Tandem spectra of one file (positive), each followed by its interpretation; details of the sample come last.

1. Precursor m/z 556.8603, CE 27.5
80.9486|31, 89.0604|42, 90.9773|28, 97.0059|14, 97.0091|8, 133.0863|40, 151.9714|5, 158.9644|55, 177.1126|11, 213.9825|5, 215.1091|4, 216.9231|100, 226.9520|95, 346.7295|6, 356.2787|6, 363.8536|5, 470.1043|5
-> Reads as inorganic or metal-containing ion. RT = 347 s

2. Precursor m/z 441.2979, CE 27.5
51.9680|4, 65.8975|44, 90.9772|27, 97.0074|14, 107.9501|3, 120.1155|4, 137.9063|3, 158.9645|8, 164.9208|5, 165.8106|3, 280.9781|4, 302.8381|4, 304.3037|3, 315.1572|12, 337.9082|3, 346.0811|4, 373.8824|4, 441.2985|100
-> The ion is C26H42NaO4+. This scan alone may not settle the call. RT = 347 s

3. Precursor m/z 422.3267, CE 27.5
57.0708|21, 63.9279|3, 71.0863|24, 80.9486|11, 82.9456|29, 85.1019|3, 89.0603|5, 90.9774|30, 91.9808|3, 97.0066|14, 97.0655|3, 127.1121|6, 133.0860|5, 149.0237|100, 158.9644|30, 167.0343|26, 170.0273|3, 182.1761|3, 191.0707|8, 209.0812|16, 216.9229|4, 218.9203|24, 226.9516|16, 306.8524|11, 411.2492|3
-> Likely formula C25H40O4 ([M+NH4]+, ion C25H44NO4+). RT = 348 s.
Possible structures for C25H40O4 [M+NH4]+ (probability): 0.04 3-O-nonyl 1-O-octyl benzene-1,3-dicarboxylate, CCCCCCCCCOC(=O)c1cccc(C(=O)OCCCCCCCC)c1; 0.04 1-O-propyl 3-O-tetradecyl benzene-1,3-dicarboxylate, CCCCCCCCCCCCCCOC(=O)c1cccc(C(=O)OCCC)c1; 0.04 1-O-propyl 4-O-tetradecyl benzene-1,4-dicarboxylate, CCCCCCCCCCCCCCOC(=O)c1ccc(C(=O)OCCC)cc1; 0.88 other
Assigned peaks: 209.0812 = C11H13O4+; 191.0707 = C11H11O3+; 167.0343 = C8H7O4+; 149.0237 = C8H5O3+; 127.1121 = C8H15O+; 71.0863 = C5H11+; 57.0708 = C4H9+

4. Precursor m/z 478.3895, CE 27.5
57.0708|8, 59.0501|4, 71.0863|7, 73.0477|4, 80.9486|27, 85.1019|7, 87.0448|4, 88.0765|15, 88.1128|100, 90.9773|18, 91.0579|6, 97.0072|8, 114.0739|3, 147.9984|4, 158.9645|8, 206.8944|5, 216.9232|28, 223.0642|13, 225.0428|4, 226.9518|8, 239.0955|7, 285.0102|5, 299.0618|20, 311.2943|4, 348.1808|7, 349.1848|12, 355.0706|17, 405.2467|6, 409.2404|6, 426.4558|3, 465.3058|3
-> Best ion formula, uncertain: C29H52NO4+. This scan alone may not settle the call. The spectrum may be mixed. RT = 348 s

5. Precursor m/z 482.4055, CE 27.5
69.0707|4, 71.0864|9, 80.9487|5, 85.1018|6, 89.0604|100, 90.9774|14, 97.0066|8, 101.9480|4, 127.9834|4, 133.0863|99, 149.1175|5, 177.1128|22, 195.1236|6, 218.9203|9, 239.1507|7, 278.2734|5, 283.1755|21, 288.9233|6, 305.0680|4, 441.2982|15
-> Likely formula C25H52O7 ([M+NH4]+, ion C25H56NO7+). RT = 349 s.
Possible structures for C25H52O7 [M+NH4]+ (probability): 0.27 CCCCCCCCCCCCCOCCOCCOCCOCCOCCOCCO; 0.08 CCCCCCCCCCCC(C)OCCOCCOCCOCCOCCOCCO (in silico); 0.65 other
Assigned peaks: 283.1755 = C12H27O7+; 195.1236 = C8H19O5+; 149.1175 = C7H17O3+; 85.1018 = C6H13+; 71.0864 = C5H11+; 69.0707 = C5H9+

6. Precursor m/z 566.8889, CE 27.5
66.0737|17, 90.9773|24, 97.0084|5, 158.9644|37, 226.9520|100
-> Reads as inorganic or metal-containing ion. RT = 349 s

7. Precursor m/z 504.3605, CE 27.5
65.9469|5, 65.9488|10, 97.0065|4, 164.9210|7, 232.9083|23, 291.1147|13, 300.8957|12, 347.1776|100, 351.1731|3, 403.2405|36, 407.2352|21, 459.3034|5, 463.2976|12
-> Candidate ion formulas, none certain: C30H51NO3P+ (score 0.28, explains 42%). RT = 350 s

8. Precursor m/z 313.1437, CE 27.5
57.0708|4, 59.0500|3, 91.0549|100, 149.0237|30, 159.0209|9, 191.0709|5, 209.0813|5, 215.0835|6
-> Likely Benzyl butyl phthalate, CCCCOC(=O)c1ccccc1C(=O)OCc1ccccc1 or a close isomer (C19H20O4, [M+H]+). Class: Benzene and substituted derivatives. RT = 351 s.
Possible structures for C19H20O4 [M+H]+ (probability): 0.83 Benzyl butyl phthalate, CCCCOC(=O)c1ccccc1C(=O)OCc1ccccc1; 0.17 other
Assigned peaks: 209.0813 = C11H13O4+; 191.0709 = C11H11O3+; 149.0237 = C8H5O3+; 91.0549 = C7H7+; 57.0708 = C4H9+

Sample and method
Source: Homo sapiens
Instrument: Thermo Q Exactive Orbitrap
Material: Adipocyte spheroids
Time: day 19
Extract: ACN phase
Treatment: adipogenic differentiation cocktail
Strain: TERT-hWA
Method: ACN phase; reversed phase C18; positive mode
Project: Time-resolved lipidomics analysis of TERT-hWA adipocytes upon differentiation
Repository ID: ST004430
